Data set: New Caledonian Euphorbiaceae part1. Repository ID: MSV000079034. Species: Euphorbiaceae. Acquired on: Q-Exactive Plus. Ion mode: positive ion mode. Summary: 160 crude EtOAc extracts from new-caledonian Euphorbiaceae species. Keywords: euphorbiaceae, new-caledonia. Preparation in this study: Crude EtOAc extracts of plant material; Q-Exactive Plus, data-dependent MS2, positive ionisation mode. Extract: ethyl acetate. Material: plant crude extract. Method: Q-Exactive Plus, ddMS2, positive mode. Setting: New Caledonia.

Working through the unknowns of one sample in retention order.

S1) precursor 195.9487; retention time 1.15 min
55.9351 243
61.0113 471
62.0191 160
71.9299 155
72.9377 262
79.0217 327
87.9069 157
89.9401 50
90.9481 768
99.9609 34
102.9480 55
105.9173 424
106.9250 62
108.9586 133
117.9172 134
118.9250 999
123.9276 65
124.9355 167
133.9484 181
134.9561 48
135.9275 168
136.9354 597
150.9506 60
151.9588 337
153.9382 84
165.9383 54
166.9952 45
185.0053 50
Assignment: Reads as inorganic or metal-containing ion. Estimated probability 0.80.

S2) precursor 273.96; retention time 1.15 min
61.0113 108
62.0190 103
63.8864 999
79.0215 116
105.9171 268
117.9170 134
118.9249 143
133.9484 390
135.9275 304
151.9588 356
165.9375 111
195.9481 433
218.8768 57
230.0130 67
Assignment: Reads as inorganic or metal-containing ion. A better scan would help confirm this. Estimated probability 0.78.

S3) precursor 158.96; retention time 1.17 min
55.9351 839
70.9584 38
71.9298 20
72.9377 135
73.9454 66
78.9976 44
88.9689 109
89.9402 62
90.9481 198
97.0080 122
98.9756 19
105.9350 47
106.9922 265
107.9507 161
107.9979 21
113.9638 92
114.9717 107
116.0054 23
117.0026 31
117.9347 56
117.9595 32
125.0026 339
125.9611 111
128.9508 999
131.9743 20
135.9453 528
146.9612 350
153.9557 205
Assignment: Reads as inorganic or metal-containing ion. Estimated probability 0.80.

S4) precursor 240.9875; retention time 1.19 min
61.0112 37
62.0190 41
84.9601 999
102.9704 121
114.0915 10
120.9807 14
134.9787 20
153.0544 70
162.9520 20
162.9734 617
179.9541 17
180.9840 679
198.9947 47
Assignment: Reads as inorganic or metal-containing ion. Estimated probability 0.80.

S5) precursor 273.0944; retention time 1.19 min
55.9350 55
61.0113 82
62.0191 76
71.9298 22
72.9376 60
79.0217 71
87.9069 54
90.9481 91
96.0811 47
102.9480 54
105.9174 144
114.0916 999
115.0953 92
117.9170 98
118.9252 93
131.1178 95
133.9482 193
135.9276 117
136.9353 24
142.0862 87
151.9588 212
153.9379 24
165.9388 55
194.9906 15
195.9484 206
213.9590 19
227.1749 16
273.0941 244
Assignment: Fragments with one fitting formula: 142.0862 C7H12NO2+, 114.0916 C6H12NO+. Formula: undetermined. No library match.

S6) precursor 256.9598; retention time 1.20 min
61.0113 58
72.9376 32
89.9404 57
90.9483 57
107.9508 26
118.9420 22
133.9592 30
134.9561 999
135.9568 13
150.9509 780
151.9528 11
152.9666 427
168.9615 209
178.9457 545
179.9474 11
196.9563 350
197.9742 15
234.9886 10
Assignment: Reads as inorganic or metal-containing ion. Estimated probability 0.80.

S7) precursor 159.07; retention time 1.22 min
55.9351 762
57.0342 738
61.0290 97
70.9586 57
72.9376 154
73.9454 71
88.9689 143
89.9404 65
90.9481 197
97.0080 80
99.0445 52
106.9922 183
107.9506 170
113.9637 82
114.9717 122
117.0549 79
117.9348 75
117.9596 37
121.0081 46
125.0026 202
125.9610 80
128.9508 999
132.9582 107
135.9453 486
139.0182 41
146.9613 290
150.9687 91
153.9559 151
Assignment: Formula: undetermined. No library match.

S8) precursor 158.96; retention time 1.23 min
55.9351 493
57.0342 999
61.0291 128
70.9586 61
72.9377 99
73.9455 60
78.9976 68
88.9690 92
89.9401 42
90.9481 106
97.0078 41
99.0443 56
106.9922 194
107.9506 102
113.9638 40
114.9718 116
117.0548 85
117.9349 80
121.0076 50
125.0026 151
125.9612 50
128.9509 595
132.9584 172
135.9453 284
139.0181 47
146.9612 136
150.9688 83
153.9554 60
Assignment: Reads as inorganic or metal-containing ion. Estimated probability 0.80.
